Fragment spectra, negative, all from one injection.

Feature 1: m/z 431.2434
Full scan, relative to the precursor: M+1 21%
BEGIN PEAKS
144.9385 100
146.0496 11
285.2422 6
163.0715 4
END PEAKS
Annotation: Tentative composition C25H35O6-. A better scan would help confirm this. Much of the strong signal is not assigned to this ion. RT = 83.2 min CE 35.

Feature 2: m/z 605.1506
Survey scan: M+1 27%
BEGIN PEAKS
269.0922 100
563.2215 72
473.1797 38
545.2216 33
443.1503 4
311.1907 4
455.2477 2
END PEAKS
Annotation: Tentative composition C28H29O15-. A better scan would help confirm this. Much of the strong signal is not assigned to this ion. RT = 83.2 min CE 35.

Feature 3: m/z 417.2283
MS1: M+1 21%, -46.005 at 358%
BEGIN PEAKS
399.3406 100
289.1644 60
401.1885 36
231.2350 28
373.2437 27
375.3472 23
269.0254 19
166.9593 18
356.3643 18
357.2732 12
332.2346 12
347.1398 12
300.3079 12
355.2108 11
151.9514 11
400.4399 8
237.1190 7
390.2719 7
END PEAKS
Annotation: Tentative composition C24H33O6-. This ion alone may not settle the call. Much of the strong signal is not assigned to this ion. RT = 83.2 min CE 35.

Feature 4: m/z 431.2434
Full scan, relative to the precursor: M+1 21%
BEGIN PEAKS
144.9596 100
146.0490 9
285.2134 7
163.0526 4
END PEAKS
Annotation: Tentative composition C25H35O6-. A better scan would help confirm this. Much of the strong signal is not assigned to this ion. RT = 83.2 min CE 35.

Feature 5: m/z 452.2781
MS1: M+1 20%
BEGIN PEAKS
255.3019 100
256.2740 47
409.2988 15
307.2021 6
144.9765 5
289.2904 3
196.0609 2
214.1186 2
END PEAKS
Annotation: Tentative composition C21H43NO7P-. A better scan would help confirm this. Much of the strong signal is not assigned to this ion. RT = 83.2 min CE 35.

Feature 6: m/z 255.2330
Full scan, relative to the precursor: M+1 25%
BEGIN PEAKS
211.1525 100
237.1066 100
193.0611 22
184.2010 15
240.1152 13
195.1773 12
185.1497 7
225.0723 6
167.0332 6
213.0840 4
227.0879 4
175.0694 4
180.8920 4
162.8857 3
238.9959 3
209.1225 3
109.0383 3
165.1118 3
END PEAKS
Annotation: Tentative composition C16H31O2-. Much of the strong signal is not assigned to this ion. RT = 83.3 min CE 35.

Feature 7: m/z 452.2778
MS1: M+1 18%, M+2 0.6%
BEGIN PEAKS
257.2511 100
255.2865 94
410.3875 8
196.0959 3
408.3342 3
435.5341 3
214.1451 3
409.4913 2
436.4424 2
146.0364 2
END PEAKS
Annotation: Tentative composition C21H43NO7P-. A better scan would help confirm this. RT = 83.4 min CE 35.

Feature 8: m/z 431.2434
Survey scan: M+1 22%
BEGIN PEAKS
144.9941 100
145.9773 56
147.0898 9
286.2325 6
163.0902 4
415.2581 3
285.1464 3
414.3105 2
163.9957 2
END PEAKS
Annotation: Tentative composition C25H35O6-. A better scan would help confirm this. Much of the strong signal is not assigned to this ion. RT = 83.4 min CE 35.

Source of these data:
Listed for the study as a whole: Petroselinum crispum, blank sample
Mass spectrometer: LTQ-FT (Thermo Fisher Scientific)
This injection: organism: Petroselinum crispum; treatment: greenhouse grown; cultivar: Paramount
Data set: LC-MS analysis of parsley
